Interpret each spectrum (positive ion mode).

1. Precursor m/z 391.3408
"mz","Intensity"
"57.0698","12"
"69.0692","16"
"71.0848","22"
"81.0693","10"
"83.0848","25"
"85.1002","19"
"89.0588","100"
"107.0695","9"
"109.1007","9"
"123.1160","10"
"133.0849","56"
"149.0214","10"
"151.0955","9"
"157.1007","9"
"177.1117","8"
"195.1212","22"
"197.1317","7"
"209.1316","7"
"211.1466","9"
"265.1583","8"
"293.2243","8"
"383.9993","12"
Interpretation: Candidate ion formulas, none certain: C22H47O5+ (score 0.69, explains 81%). The first would be C22H46O5 as [M+H]+. Under C22H47O5+: fragments: 195.1212 C8H19O5+, 151.0955 C6H15O4+, 123.1160 C9H15+, 109.1007 C8H13+, 107.0695 C4H11O3+, 85.1002 C6H13+, 83.0848 C6H11+, 81.0693 C6H9+, 71.0848 C5H11+, 69.0692 C5H9+, 57.0698 C4H9+. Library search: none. RT 10.7 min.

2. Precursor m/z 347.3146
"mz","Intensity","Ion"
"57.0697","8","C4H9+"
"71.0848","22","C5H11+"
"83.0852","9","C6H11+"
"85.1004","20","C6H13+"
"89.0588","100",""
"95.0847","13","C7H11+"
"97.1007","10","C7H13+"
"107.0694","13","C4H11O3+"
"109.1002","12","C8H13+"
"121.1001","10","C9H13+"
"123.1159","18","C9H15+"
"133.0850","26",""
"147.1154","12","C11H15+"
"151.0951","46","C6H15O4+"
"161.1312","12","C12H17+"
"165.1267","9","C11H17O+"
"175.1112","9",""
"193.1217","15",""
"303.9908","8",""
"329.2440","8",""
"329.2816","9",""
"335.9963","9",""
Interpretation: [M+H]+ of C20H42O4; probably 2-[2-(2-tetradecoxyethoxy)ethoxy]ethanol, CCCCCCCCCCCCCCOCCOCCOCCO or a near isomer. Likely class: Organooxygen compounds. RT 10.7 min.
Candidates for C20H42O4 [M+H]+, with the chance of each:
- 2-[2-(2-tetradecoxyethoxy)ethoxy]ethanol, CCCCCCCCCCCCCCOCCOCCOCCO 71%
- other 29%

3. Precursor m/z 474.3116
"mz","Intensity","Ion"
"306.1233","15","C16H21NO3P+"
"307.1266","3",""
"362.1855","100","C20H29NO3P+"
"363.1888","21",""
"418.2478","19","C24H37NO3P+"
"419.2514","6",""
Interpretation: Best ion formula, uncertain: C28H45NO3P+. RT 10.8 min.
Candidates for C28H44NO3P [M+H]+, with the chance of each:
- CC(C)(C)c1ccc(OP(N)(=O)Oc2ccc(C(C)(C)C)cc2C(C)(C)C)c(C(C)(C)C)c1 (in silico) 13%
- other 87%

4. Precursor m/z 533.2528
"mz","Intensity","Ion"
"505.2582","4","C32H33N4O2+"
"506.2615","1",""
"515.2410","69","C33H31N4O2+"
"516.2441","26",""
"517.2473","3",""
"518.2274","1",""
"533.2512","100","precursor"
Interpretation: Best ion formula, uncertain: C33H33N4O3+. RT 10.8 min.

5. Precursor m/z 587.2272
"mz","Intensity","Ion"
"66.0685","1",""
"87.0180","1",""
"95.0849","1",""
"109.0999","1",""
"119.0849","1",""
"121.1002","1",""
"175.1458","1",""
"481.1934","1",""
"482.2075","4","C34H28NO2+"
"483.2156","8","C32H27N4O+"
"484.2231","2","C34H30NO2+"
"486.4729","1",""
"499.2052","1",""
"500.2120","2",""
"511.2089","15","C33H27N4O2+"
"527.2043","15","C33H27N4O3+"
"528.2036","1",""
"531.0197","1",""
"541.2174","1",""
"543.2354","19","C34H31N4O3+"
"544.2390","1",""
"587.2249","100","precursor"
Interpretation: Best ion formula, uncertain: C35H31N4O5+. RT 10.9 min.
Candidates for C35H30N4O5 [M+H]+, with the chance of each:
- C=CC1=C(C)c2cc3[nH]c(cc4nc(c5c6[nH]c(cc1n2)c(C)c6C(O)=C5C(=O)OC)C(C=CC(=O)O)=C4C)c(C)c3C=C 44%
- C=CC1=C(C)c2cc3[nH]c(cc4nc(c5c6[nH]c(cc1n2)c(C)c6C(=O)C5C(=O)OC)C(C=CC1OO1)=C4C)c(C)c3C=C 3%
- other 53%

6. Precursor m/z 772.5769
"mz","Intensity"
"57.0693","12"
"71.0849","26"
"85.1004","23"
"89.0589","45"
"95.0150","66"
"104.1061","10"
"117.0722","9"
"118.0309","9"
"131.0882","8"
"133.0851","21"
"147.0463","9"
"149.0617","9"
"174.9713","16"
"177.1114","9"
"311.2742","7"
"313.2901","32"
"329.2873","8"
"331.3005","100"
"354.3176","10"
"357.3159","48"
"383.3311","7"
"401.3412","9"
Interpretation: Small ions: 133.0851 C6H13O3+, 104.1061 C5H14NO+, 89.0589 C4H9O2+, 85.1004 C6H13+, 71.0849 C5H11+, 57.0693 C4H9+. Often a marker: 133.0851 (polyethylene glycol unit), 89.0589 (polyethylene glycol unit); isomers are possible. No confident formula. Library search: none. RT 10.9 min.

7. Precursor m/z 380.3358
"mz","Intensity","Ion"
"63.9775","21",""
"89.0591","35",""
"133.0851","37",""
"195.1217","20","C8H19O5+"
"296.7647","16",""
"340.1943","18",""
"380.3340","100","precursor"
Interpretation: [M+NH4]+ of C20H42O5; probably 3,6,9,12-Tetraoxatetracosan-1-ol, CCCCCCCCCCCCOCCOCCOCCOCCO or a near isomer. RT 10.9 min.
Candidates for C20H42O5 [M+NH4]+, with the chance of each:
- 3,6,9,12-Tetraoxatetracosan-1-ol, CCCCCCCCCCCCOCCOCCOCCOCCO 76%
- other 24%

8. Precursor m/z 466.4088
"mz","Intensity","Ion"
"57.0693","9","C4H9+"
"71.0849","17","C5H11+"
"73.0642","3",""
"83.0851","4","C6H11+"
"85.1004","17","C6H13+"
"87.0434","4","C4H7O2+"
"89.0590","100",""
"97.0999","5","C7H13+"
"99.1160","3",""
"107.0695","6","C4H11O3+"
"111.1160","3",""
"117.0902","3",""
"130.0853","2",""
"133.0851","91",""
"151.0954","8","C6H15O4+"
"177.1113","18",""
"195.1217","9","C8H19O5+"
"239.1477","29","C10H23O6+"
"299.2925","3",""
"449.3812","3",""
Interpretation: Tentatively CCCCCCCCCCCCCCCOCCOCCOCCOCCOCCO or a related isomer (C25H52O6, [M+NH4]+). Likely class: Organooxygen compounds. RT 10.9 min.
Candidates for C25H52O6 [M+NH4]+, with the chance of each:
- CCCCCCCCCCCCCCCOCCOCCOCCOCCOCCO 52%
- other 48%

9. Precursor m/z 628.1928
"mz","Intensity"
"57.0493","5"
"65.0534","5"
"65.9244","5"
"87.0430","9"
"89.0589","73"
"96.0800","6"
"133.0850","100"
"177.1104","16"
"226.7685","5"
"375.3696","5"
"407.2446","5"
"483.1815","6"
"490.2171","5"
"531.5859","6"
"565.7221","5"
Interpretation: Small ions: 133.0850 C6H13O3+, 96.0800 C6H10N+, 89.0589 C4H9O2+, 87.0430 C4H7O2+. Often a marker: 133.0850 (polyethylene glycol unit), 89.0589 (polyethylene glycol unit); isomers are possible. No confident formula. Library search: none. RT 11.0 min.

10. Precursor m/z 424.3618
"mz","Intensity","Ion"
"51.0113","4",""
"51.9462","4",""
"57.0697","10","C4H9+"
"57.9818","4",""
"65.0453","4",""
"67.0364","4",""
"71.0849","19","C5H11+"
"85.1005","15","C6H13+"
"89.0588","100",""
"107.0699","7","C4H11O3+"
"108.0041","4",""
"133.0848","97",""
"151.0952","16","C6H15O4+"
"164.9978","5",""
"166.9455","5",""
"177.1111","18",""
"185.0254","4",""
"195.1219","10","C8H19O5+"
"204.9488","4",""
"239.1477","45","C10H23O6+"
"248.8760","4",""
"407.3332","9","C22H47O6+"
Interpretation: [M+NH4]+ of C22H46O6; probably Laureth-5, CCCCCCCCCCCCOCCOCCOCCOCCOCCO or a near isomer. Likely class: Organooxygen compounds. RT 11.0 min.
Candidates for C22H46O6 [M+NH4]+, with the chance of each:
- Laureth-5, CCCCCCCCCCCCOCCOCCOCCOCCOCCO 47%
- CCCCCCCCCCC(C)OCCOCCOCCOCCOCCO 17%
- CCCCCCCCCC(CC)OCCOCCOCCOCCOCCO 9%
- CCCCCCCC(CCCC)OCCOCCOCCOCCOCCO 4%
- other 23%

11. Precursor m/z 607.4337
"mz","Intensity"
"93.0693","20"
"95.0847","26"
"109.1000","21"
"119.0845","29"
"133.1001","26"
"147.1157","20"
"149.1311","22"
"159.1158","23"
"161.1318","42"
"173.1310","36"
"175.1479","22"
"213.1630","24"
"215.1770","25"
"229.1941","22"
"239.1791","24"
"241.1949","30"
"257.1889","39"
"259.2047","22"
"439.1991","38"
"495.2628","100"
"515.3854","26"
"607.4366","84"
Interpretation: Small ions: 173.1310 C13H17+, 161.1318 C12H17+, 159.1158 C12H15+, 149.1311 C11H17+, 147.1157 C11H15+, 133.1001 C10H13+, 119.0845 C9H11+, 109.1000 C8H13+, 95.0847 C7H11+, 93.0693 C7H9+. No confident formula. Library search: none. RT 11.0 min.

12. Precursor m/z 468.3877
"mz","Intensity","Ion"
"57.0693","8","C4H9+"
"71.0849","14","C5H11+"
"73.0643","3",""
"85.1005","15","C6H13+"
"87.0434","3",""
"89.0589","100",""
"97.1003","4","C7H13+"
"99.1160","3",""
"107.0694","7","C4H11O3+"
"111.1155","3",""
"113.1316","2",""
"117.0903","4","C6H13O2+"
"130.0855","3",""
"133.0850","89",""
"151.0957","3",""
"169.1939","2",""
"177.1110","27",""
"195.1213","6","C8H19O5+"
"239.1473","7","C10H23O6+"
"257.2466","3",""
"283.1732","20","C12H27O7+"
"451.3597","3",""
Interpretation: C24H54NO7+; most likely C24H50O7 as [M+NH4]+. No structure assigned. Likely class: Organooxygen compounds. RT 11.1 min.
Candidates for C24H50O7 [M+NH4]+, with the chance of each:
- Hexaethylene glycol monododecyl ether, CCCCCCCCCCCCOCCOCCOCCOCCOCCOCCO 38%
- CCCCCCCCCCC(C)OCCOCCOCCOCCOCCOCCO (in silico) 5%
- other 57%

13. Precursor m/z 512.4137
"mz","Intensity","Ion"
"57.0693","8","C4H9+"
"71.0849","15","C5H11+"
"73.0641","5","C4H9O+"
"83.0848","2",""
"85.1004","17","C6H13+"
"87.0434","4",""
"89.0589","100","C4H9O2+"
"97.1003","4",""
"99.1161","3",""
"107.0693","5","C4H11O3+"
"111.1159","3",""
"113.1318","3",""
"117.0901","5","C6H13O2+"
"130.0853","3",""
"133.0850","90","C6H13O3+"
"169.1943","3",""
"177.1110","24","C8H17O4+"
"221.1372","2",""
"239.1479","3",""
"257.2458","4","C16H33O2+"
"283.1742","3",""
"327.1991","8","C14H31O8+"
Interpretation: Tentatively Dodecylheptaglycol, CCCCCCCCCCCCOCCOCCOCCOCCOCCOCCOCCO or a related isomer (C26H54O8, [M+NH4]+). Likely class: Organooxygen compounds. RT 11.1 min.
Candidates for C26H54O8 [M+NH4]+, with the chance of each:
- Dodecylheptaglycol, CCCCCCCCCCCCOCCOCCOCCOCCOCCOCCOCCO 69%
- other 31%

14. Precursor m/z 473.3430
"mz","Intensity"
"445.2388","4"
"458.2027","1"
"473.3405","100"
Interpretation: Best ion formula, uncertain: C24H50NaO7+. Another ion of the same compound would help confirm this. RT 11.1 min.

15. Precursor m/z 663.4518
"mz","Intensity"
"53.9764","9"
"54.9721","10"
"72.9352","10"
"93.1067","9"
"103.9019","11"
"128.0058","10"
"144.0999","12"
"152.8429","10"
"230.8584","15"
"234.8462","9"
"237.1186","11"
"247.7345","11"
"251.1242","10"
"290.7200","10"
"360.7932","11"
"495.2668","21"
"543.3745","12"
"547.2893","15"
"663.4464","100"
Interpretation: Ion formula C42H64O4P+; adduct and structure open. A better scan would help confirm this. RT 11.1 min.

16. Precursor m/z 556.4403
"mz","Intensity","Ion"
"57.0693","9","C4H9+"
"71.0848","17","C5H11+"
"73.0640","6","C4H9O+"
"83.0849","2",""
"85.1003","17","C6H13+"
"87.0432","6","C4H7O2+"
"89.0589","100","C4H9O2+"
"97.1000","3",""
"99.1160","3",""
"107.0694","4","C4H11O3+"
"111.1158","4",""
"113.1315","3",""
"117.0901","8","C6H13O2+"
"130.0848","3",""
"131.0694","2",""
"133.0849","93","C6H13O3+"
"169.1941","3",""
"177.1108","25","C8H17O4+"
"239.1473","2",""
"257.2460","4",""
"283.1732","3",""
"371.2253","2",""
Interpretation: Tentatively Octaethylene glycol monododecyl ether, CCCCCCCCCCCCOCCOCCOCCOCCOCCOCCOCCOCCO or a related isomer (C28H58O9, [M+NH4]+). Likely class: Organooxygen compounds. RT 11.1 min.
Candidates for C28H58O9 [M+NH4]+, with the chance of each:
- Octaethylene glycol monododecyl ether, CCCCCCCCCCCCOCCOCCOCCOCCOCCOCCOCCOCCO 57%
- other 43%

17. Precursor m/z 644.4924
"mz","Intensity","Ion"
"57.0696","10","C4H9+"
"71.0848","17","C5H11+"
"73.0639","3",""
"85.1005","15","C6H13+"
"87.0432","6","C4H7O2+"
"89.0588","98","C4H9O2+"
"97.1001","4",""
"99.1155","4",""
"107.0686","6","C4H11O3+"
"111.1158","5","C8H15+"
"113.1311","5","C8H17+"
"115.8465","3",""
"117.0903","11","C6H13O2+"
"133.0848","100","C6H13O3+"
"170.9380","3",""
"173.0801","3",""
"177.1107","21","C8H17O4+"
"245.0256","3",""
"259.0775","3",""
"291.0900","3",""
"489.1628","3",""
"536.1455","3",""
Interpretation: Tentatively CCCCCCCCCCCCOCCOCCOCCOCCOCCOCCOCCOCCOCCOCCO or a related isomer (C32H66O11, [M+NH4]+). Likely class: Organooxygen compounds. RT 11.2 min.
Candidates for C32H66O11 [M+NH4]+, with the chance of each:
- CCCCCCCCCCCCOCCOCCOCCOCCOCCOCCOCCOCCOCCOCCO 52%
- other 48%

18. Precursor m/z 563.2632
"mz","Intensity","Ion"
"285.2400","2",""
"476.2169","8",""
"503.2409","48","C32H31N4O2+"
"504.2480","15",""
"535.2667","100","C33H35N4O3+"
"536.2703","3",""
"563.2612","49","precursor"
Interpretation: Best ion formula, uncertain: C34H35N4O4+. Likely class: Tetrapyrroles and derivatives. RT 11.3 min.
Candidates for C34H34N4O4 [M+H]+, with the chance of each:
- C=CC1=C(C)c2cc3[nH]c(cc4nc(cc5[nH]c(cc1n2)c(C)c5CCC(=O)O)C(CCOC=O)=C4C)c(C)c3C=C 20%
- other 80%

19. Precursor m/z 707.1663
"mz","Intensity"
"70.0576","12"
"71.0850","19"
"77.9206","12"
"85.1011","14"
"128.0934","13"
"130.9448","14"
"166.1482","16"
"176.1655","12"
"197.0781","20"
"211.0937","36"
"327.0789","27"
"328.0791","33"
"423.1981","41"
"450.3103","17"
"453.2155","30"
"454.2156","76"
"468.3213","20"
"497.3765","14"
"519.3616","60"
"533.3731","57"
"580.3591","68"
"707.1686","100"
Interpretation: Small ions: 85.1011 C6H13+, 71.0850 C5H11+. No confident formula. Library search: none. RT 11.3 min.

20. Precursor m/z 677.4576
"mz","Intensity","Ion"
"109.0992","2",""
"125.0938","1",""
"155.1043","2",""
"173.1149","2",""
"189.1093","2",""
"195.0978","18","C9H16NaO3+"
"211.0927","18","C9H16NaO4+"
"227.1261","9","C12H19O4+"
"239.2336","1",""
"249.1080","5","C12H18NaO4+"
"399.2356","3","C21H35O7+"
"421.2168","44","C21H34NaO7+"
"422.2209","7",""
"467.3687","11",""
"468.3732","2",""
"483.3641","5",""
"484.3693","1",""
"489.3515","45","C28H50NaO5+"
"490.3547","12",""
"505.3462","47","C28H50NaO6+"
"506.3504","9",""
"677.4545","100","precursor"
Interpretation: Best ion formula, uncertain: C37H66NaO9+. RT 11.3 min.

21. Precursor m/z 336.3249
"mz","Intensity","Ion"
"69.0693","8","C5H9+"
"81.0692","16","C6H9+"
"83.0848","15","C6H11+"
"95.0848","26","C7H11+"
"97.1004","18","C7H13+"
"109.1004","24","C8H13+"
"111.1160","11","C8H15+"
"114.0905","11","C6H12NO+"
"121.1003","13","C9H13+"
"123.1160","17","C9H15+"
"128.1061","11","C7H14NO+"
"133.1003","10","C10H13+"
"135.1160","14","C10H15+"
"137.1317","9","C10H17+"
"142.1218","8","C8H16NO+"
"147.1159","10","C11H15+"
"149.1316","12","C11H17+"
"161.1315","10","C12H17+"
"175.1471","10","C13H19+"
"301.2873","64","C22H37+"
"319.2977","100","C22H39O+"
"336.3242","69","precursor"
Interpretation: Ion formula C22H42NO+; adduct and structure open. RT 11.4 min.

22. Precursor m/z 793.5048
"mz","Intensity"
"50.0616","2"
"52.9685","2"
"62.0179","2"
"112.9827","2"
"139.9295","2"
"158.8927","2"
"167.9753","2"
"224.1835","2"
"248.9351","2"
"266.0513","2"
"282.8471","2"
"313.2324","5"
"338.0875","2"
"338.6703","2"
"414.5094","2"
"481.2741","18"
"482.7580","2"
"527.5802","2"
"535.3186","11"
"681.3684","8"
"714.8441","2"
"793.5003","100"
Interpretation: Best ion formula, uncertain: C42H74NaO12+. A better scan would help confirm this. RT 11.4 min.

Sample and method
Source given for the study: environmental samples
Acquired on: LTQ Orbitrap Elite
Sample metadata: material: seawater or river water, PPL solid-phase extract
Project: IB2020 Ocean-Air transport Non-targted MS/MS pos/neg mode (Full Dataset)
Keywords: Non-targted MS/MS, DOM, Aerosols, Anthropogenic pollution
